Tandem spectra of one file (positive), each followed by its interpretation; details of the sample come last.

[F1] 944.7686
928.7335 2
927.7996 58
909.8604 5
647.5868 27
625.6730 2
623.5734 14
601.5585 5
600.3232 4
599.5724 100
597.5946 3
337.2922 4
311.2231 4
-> Best ion formula, uncertain: C61H102NO6+. RT 68.3 min.

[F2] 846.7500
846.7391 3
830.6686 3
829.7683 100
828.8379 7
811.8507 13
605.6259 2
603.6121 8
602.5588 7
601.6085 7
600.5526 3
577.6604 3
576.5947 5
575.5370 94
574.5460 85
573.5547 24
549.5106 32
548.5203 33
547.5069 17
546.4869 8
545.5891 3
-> Best ion formula, uncertain: C53H100NO6+. This scan alone may not settle the call. RT 68.4 min.

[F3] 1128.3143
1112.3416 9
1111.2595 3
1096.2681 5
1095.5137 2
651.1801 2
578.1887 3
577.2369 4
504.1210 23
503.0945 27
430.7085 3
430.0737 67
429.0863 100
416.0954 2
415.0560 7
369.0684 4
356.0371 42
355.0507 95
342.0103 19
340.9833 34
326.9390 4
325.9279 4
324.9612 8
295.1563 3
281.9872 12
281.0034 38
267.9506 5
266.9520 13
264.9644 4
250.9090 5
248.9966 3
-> Likely siloxane background ion. This scan alone may not settle the call. RT 68.4 min.

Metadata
Sample origin: Mus musculus
Instrument: LTQ Orbitrap Velos
Preparation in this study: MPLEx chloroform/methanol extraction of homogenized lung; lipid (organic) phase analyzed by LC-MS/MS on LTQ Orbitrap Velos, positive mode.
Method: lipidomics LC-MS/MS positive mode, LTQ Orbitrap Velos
Material: lung
Time: 7 days
Study: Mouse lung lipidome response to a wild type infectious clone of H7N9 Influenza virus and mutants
Keywords: omics, lipidomics, H7N9
